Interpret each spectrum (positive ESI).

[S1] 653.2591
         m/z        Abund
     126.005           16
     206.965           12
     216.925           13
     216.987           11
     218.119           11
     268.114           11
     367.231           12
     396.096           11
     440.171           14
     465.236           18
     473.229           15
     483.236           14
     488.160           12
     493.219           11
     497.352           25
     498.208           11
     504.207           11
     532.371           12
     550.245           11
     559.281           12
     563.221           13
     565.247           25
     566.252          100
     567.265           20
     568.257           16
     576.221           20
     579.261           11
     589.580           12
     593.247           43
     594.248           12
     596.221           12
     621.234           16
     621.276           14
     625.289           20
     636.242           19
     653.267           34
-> Mass differences fit CH4O to 621.234, C2H2O3 to 579.261. RT = 7.6 min

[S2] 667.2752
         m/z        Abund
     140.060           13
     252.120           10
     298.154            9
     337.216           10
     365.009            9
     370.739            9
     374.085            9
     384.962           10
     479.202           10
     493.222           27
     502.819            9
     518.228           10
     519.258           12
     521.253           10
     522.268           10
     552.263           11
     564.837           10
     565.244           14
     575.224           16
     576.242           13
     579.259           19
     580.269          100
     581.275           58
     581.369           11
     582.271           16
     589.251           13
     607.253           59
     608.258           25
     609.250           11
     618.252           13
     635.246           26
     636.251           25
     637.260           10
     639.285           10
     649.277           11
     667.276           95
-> Mass differences fit CH4O to 635.246, C2H4O2 to 607.253, C3H2O3 to 581.275. RT = 8.2 min

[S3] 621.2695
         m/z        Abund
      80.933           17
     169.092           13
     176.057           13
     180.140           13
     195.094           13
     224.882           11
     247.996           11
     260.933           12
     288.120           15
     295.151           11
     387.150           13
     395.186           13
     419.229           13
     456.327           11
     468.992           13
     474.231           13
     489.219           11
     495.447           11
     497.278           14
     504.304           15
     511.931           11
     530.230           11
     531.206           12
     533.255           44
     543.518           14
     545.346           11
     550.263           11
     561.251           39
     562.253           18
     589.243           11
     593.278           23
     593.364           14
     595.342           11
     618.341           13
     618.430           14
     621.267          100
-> Mass differences fit CO to 593.278, CH4O to 589.243, C2H4O2 to 561.251. RT = 8.2 min

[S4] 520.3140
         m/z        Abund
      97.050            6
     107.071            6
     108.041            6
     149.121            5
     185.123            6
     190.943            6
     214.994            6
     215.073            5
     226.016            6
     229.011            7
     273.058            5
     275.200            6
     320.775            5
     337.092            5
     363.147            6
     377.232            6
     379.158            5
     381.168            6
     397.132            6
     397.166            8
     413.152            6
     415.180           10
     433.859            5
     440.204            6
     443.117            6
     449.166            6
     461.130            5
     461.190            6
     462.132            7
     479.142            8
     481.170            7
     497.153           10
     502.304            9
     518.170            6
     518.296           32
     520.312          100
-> Mass differences fit H2O to 502.304. Low-mass fragments fit 97.050 C3H5N4+. RT = 6.7 min

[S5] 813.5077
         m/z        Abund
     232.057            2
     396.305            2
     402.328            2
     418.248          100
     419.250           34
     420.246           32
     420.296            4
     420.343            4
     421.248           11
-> Tentative composition C46H76Cl2N2NaO4+. Confidence 0.52. RT = 7.3 min

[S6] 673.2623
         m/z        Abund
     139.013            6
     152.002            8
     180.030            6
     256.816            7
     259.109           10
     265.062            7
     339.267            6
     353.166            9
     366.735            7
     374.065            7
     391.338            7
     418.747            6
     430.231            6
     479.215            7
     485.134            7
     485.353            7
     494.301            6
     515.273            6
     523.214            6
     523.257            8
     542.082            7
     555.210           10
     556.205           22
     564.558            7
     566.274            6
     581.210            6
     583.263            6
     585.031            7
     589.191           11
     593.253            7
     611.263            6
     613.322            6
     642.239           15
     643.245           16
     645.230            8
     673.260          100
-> Mass differences fit C2H4 to 645.230. Low-mass fragments fit 139.013 C5H3N2O3+. RT = 8.2 min

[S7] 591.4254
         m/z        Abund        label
      87.962            5
     131.073            7
     135.068            6
     138.121            7
     143.069            7   C7H11O3+
     152.113            6
     155.168            7
     163.102            6
     164.910            6
     168.031            7
     175.106            6
     211.138            7
     221.109            8
     279.189            7
     282.955            6
     300.028            8
     305.177            5  C18H25O4+
     305.284            6   C21H37O+
     324.199            6
     334.128            7
     337.099           14
     345.136            8
     351.044            6
     393.343            6
     394.361            6
     410.994            6
     411.359          100   C29H47O+
     412.364           51
     412.428            8
     413.362            5
     429.368            6
     435.206            8
     435.434            6
     479.224            7
     512.206            6
     588.658            6
-> Tentative composition C35H59O7+. A better scan would help confirm this. Confidence 0.80. RT = 7.6 min

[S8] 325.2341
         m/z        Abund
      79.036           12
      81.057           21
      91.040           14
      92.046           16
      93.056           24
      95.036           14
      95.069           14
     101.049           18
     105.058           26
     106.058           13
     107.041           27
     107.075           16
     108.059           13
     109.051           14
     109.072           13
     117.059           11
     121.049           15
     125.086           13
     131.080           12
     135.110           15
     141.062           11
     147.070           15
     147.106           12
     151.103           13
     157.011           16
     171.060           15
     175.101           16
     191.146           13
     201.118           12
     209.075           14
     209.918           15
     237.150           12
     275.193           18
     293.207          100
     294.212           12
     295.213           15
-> Mass differences fit CH4O to 293.207. RT = 6.9 min

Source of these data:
Sample origin: Porites
Acquired on: maXis
Study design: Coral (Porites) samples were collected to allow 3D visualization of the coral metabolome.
Sample: material: coral tissue
Title: 3D Coral Metabolomics
Keywords: coral
